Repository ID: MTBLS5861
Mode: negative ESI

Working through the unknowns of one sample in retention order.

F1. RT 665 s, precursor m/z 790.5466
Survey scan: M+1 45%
255.233:100[C16H31O2-] 256.237:28 283.243:11[C21H31-] 283.265:23[C18H35O2-] 284.268:5 303.234:8[C20H31O2-] 327.233:17 328.237:5 480.310:6 491.324:5 703.531:7 729.611:10 730.614:6 790.543:41[precursor]
Annotation?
Likely formula C45H78NO8P ([M-H]-, ion C45H77NO8P-). Class: Glycerophospholipids. Estimated probability 0.87.

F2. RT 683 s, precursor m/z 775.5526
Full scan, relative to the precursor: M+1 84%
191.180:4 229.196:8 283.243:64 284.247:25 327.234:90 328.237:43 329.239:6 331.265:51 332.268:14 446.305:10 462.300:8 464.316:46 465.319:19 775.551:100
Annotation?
Tentatively the lipid PE O-40:7 (C45H78NO7P, [M-H]-). The selected precursor is its M+1 isotope peak. Estimated probability 0.51.

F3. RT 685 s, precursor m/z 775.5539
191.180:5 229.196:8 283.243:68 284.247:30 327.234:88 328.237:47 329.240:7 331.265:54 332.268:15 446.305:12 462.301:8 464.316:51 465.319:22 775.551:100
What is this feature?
Tentatively the lipid PE O-40:7 (C45H78NO7P, [M-H]-). The selected precursor is its M+1 isotope peak. Estimated probability 0.51. The spectrum may be mixed.

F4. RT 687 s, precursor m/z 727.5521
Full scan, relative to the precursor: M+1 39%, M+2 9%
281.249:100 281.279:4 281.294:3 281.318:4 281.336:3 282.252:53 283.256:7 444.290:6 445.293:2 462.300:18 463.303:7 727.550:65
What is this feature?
Likely the lipid PE O-36:3 (C41H78NO7P, [M-H]-). The selected precursor is its M+1 isotope peak. Estimated probability 0.86.

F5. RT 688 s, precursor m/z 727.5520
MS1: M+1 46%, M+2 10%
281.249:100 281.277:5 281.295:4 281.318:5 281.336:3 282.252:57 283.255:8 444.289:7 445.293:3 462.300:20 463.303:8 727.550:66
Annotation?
Likely the lipid PE O-36:3 (C41H78NO7P, [M-H]-). The selected precursor is its M+1 isotope peak. Estimated probability 0.85.

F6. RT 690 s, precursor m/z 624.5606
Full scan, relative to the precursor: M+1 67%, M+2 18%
237.222:10[C16H29O-] 263.238:15[C18H31O-] 265.254:8[C18H33O-] 282.281:12[C18H36NO-] 283.265:11[C18H35O2-] 308.296:34[C20H38NO-] 309.300:9 324.292:8[C20H38NO2-] 532.512:10[C35H66NO2- loss of C3H8O3] 534.527:23[C35H68NO2- loss of C3H6O3] 535.530:9 564.539:100[C36H70NO3- loss of C2H4O2] 565.541:76 566.544:25
What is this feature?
Tentatively the lipid Cer 36:1;O2 (C36H71NO3, [M+CH3COO]-). Estimated probability 0.85.

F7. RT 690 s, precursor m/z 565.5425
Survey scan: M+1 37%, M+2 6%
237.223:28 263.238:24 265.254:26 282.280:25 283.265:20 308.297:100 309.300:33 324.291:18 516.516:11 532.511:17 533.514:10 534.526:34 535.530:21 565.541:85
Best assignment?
Tentatively the lipid Cer 36:1;O2 (C36H71NO3, [M-H]-). The selected precursor is its M+1 isotope peak. Estimated probability 0.62.

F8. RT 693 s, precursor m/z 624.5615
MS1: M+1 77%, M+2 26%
237.223:16[C16H29O-] 263.238:24[C18H31O-] 282.281:21[C18H36NO-] 283.264:18[C18H35O2-] 308.296:50[C20H38NO-] 532.511:17[C35H66NO2- loss of C3H8O3] 534.527:38[C35H68NO2- loss of C3H6O3] 535.530:16 564.532:67[C36H70NO3- loss of C2H4O2] 564.545:66 564.576:26 564.686:23 565.542:100 566.544:47
Best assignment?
Tentatively the lipid Cer 36:1;O2 (C36H71NO3, [M+CH3COO]-). Estimated probability 0.86.

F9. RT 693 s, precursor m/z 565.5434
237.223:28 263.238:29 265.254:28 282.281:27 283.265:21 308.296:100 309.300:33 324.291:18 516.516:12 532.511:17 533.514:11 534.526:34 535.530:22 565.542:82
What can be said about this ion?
Tentatively the lipid Cer 36:1;O2 (C36H71NO3, [M-H]-). The selected precursor is its M+1 isotope peak. Estimated probability 0.60. The spectrum may be mixed.

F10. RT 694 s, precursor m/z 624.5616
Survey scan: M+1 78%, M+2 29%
237.223:18[C16H29O-] 263.238:25[C18H31O-] 282.280:23[C18H36NO-] 283.265:19[C18H35O2-] 308.297:51[C20H38NO-] 309.300:18 532.511:19[C35H66NO2- loss of C3H8O3] 534.527:37[C35H68NO2- loss of C3H6O3] 564.532:67[C36H70NO3- loss of C2H4O2] 564.545:67 564.576:27 564.686:24 565.542:100 566.544:48
Identity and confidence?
Tentatively the lipid Cer 36:1;O2 (C36H71NO3, [M+CH3COO]-). Estimated probability 0.86.

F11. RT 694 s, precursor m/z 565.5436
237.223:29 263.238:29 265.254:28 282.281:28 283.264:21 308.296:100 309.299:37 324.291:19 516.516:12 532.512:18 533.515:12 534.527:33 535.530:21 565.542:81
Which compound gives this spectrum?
No formula scored well. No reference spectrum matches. The spectrum may be mixed.

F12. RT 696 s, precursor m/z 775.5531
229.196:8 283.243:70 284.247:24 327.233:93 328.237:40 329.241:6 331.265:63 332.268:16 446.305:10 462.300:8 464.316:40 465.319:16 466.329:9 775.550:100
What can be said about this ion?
Tentatively the lipid PE O-40:7 (C45H78NO7P, [M-H]-). The selected precursor is its M+1 isotope peak. Estimated probability 0.51. The spectrum may be mixed.

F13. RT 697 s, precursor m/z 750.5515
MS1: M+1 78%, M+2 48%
205.196:5[C15H25-] 259.243:25[C19H31-] 260.247:6 303.231:64[C20H31O2-] 303.240:42 303.262:8 303.283:7 303.305:8[C22H39-] 304.237:58 305.240:9 446.305:11[C23H45NO5P-] 464.316:48[C23H47NO6P-] 465.319:14 750.547:100[precursor]
Annotation?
Likely formula C43H78NO7P ([M-H]-, ion C43H77NO7P-). Class: Glycerophospholipids. Estimated probability 0.94.

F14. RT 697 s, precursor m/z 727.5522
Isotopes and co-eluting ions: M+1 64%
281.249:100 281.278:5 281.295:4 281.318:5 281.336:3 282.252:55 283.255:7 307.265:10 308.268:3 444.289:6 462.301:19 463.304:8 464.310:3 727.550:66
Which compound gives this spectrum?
Likely the lipid PE O-36:3 (C41H78NO7P, [M-H]-). The selected precursor is its M+1 isotope peak. Estimated probability 0.73.

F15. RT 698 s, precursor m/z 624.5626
237.223:18[C16H29O-] 263.238:27[C18H31O-] 282.281:23[C18H36NO-] 283.264:19[C18H35O2-] 308.297:51[C20H38NO-] 309.299:16 532.511:19[C35H66NO2- loss of C3H8O3] 534.527:38[C35H68NO2- loss of C3H6O3] 564.532:66[C36H70NO3- loss of C2H4O2] 564.545:66 564.576:29 564.686:25 565.542:100 566.544:49
What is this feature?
Tentatively the lipid Cer 36:1;O2 (C36H71NO3, [M+CH3COO]-). Estimated probability 0.86.

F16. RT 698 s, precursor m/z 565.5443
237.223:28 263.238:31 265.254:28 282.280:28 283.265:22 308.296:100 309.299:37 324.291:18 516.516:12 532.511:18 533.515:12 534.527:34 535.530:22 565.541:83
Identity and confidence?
Tentatively the lipid Cer 36:1;O2 (C36H71NO3, [M-H]-). The selected precursor is its M+1 isotope peak. Estimated probability 0.60. The spectrum may be mixed.

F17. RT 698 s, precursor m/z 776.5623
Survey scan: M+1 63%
283.243:25[C21H31-] 284.247:11 303.233:4[C20H31O2-] 327.233:36 328.237:19 329.241:5 331.265:46[C22H35O2-] 332.268:12 462.299:5[C23H45NO6P-] 464.316:6[C23H47NO6P-] 465.319:6 466.331:12 467.333:3 776.561:100[precursor]
Which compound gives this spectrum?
Likely formula C45H80NO7P ([M-H]-, ion C45H79NO7P-). Class: Glycerophospholipids. Estimated probability 0.96.

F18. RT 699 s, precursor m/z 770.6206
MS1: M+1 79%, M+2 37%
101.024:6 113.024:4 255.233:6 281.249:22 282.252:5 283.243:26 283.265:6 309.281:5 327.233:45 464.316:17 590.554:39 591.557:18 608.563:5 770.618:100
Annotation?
Neutral losses: C6H10O5 to 608.563, C6H12O6 to 590.554. No formula scored well. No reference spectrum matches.

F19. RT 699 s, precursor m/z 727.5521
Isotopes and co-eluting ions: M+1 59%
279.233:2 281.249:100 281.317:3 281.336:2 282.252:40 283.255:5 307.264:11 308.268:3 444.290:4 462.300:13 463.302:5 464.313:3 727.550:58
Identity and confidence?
Likely the lipid PE O-36:3 (C41H78NO7P, [M-H]-). The selected precursor is its M+1 isotope peak. Estimated probability 0.86.

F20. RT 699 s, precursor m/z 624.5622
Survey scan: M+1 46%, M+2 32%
237.223:16[C16H29O-] 263.238:22[C18H31O-] 282.280:20[C18H36NO-] 283.265:17[C18H35O2-] 308.296:49[C20H38NO-] 309.299:15 532.512:16[C35H66NO2- loss of C3H8O3] 534.527:34[C35H68NO2- loss of C3H6O3] 564.533:69[C36H70NO3- loss of C2H4O2] 564.545:64 564.577:20 564.686:17 565.542:100 566.544:43
Identity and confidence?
Tentatively the lipid Cer 36:1;O2 (C36H71NO3, [M+CH3COO]-). Estimated probability 0.86.

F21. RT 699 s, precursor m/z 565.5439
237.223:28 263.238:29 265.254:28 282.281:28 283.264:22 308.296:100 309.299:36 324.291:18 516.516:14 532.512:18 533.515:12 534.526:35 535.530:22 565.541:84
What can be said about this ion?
Tentatively the lipid Cer 36:1;O2 (C36H71NO3, [M-H]-). The selected precursor is its M+1 isotope peak. Estimated probability 0.61. The spectrum may be mixed.

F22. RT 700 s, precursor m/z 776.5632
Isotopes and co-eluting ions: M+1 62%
229.196:3[C17H25-] 283.243:25[C21H31-] 284.246:10 303.233:5[C20H31O2-] 327.233:35 328.237:16 329.243:5 331.265:31[C22H35O2-] 332.268:9 462.300:4[C23H45NO6P-] 464.316:4[C23H47NO6P-] 465.319:3 466.331:13 776.562:100[precursor]
What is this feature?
Likely formula C45H80NO7P ([M-H]-, ion C45H79NO7P-). Class: Glycerophospholipids. Estimated probability 0.96.

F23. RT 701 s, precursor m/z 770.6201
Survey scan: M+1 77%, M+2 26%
101.024:5[C4H5O3-] 113.024:5[C5H5O3-] 255.233:8[C16H31O2-] 281.249:41[C18H33O2-] 282.252:6 283.244:15[C21H31-] 283.264:13[C18H35O2-] 309.280:5[C20H37O2-] 327.233:23[C22H31O2-] 464.316:8 590.554:33[C38H72NO3- loss of C6H12O6] 591.557:14 608.565:4[C38H74NO4- loss of C6H10O5] 770.618:100[precursor]
What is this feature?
Ion formula probably C44H84NO9-. Estimated probability 0.59.

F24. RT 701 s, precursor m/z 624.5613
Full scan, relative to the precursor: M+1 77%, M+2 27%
237.223:13[C16H29O-] 263.238:19[C18H31O-] 282.281:16[C18H36NO-] 283.265:14[C18H35O2-] 308.296:47[C20H38NO-] 309.299:12 324.292:10[C20H38NO2-] 532.511:14[C35H66NO2- loss of C3H8O3] 534.527:28[C35H68NO2- loss of C3H6O3] 535.531:12 564.533:73[C36H70NO3- loss of C2H4O2] 564.545:60 565.542:100 566.544:36
Best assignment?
Tentatively the lipid Cer 36:1;O2 (C36H71NO3, [M+CH3COO]-). Estimated probability 0.86.

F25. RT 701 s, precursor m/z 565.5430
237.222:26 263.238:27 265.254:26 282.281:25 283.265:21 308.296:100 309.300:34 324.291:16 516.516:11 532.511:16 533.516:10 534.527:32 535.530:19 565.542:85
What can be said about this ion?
Tentatively the lipid Cer 36:1;O2 (C36H71NO3, [M-H]-). The selected precursor is its M+1 isotope peak. Estimated probability 0.60. The spectrum may be mixed.

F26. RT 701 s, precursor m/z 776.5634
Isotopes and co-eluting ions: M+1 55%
229.197:3[C17H25-] 283.243:21[C21H31-] 284.247:7 303.233:8[C20H31O2-] 327.233:34 328.237:12 329.246:6[C22H33O2-] 331.265:23[C22H35O2-] 332.268:6 464.317:3[C23H47NO6P-] 465.319:3 466.331:14 467.334:4 776.562:100[precursor]
What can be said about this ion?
Likely formula C45H80NO7P ([M-H]-, ion C45H79NO7P-). Class: Glycerophospholipids. Estimated probability 0.96.

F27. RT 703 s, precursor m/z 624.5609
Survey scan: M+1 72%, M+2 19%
237.222:7[C16H29O-] 263.238:10[C18H31O-] 265.254:6[C18H33O-] 282.280:9[C18H36NO-] 283.265:8[C18H35O2-] 308.296:27[C20H38NO-] 309.299:7 324.292:6[C20H38NO2-] 532.511:8[C35H66NO2- loss of C3H8O3] 534.527:16[C35H68NO2- loss of C3H6O3] 535.530:6 564.538:100[C36H70NO3- loss of C2H4O2] 565.541:70 566.544:19
Best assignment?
Tentatively the lipid Cer 36:1;O2 (C36H71NO3, [M+CH3COO]-). Estimated probability 0.84.

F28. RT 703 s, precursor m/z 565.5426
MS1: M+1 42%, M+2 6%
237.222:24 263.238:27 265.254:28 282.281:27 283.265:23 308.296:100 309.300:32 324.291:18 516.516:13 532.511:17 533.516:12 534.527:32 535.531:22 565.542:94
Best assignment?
Tentatively the lipid Cer 36:1;O2 (C36H71NO3, [M-H]-). The selected precursor is its M+1 isotope peak. Estimated probability 0.62.

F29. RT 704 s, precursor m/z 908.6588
96.960:100[HO4S-] 569.285:26 906.907:33 907.075:25 907.153:27
Which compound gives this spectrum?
Likely the lipid SHexCer 42:0;O3 (C48H95NO12S, [M-H]-). This scan alone may not settle the call. Estimated probability 0.77. The spectrum may be mixed.
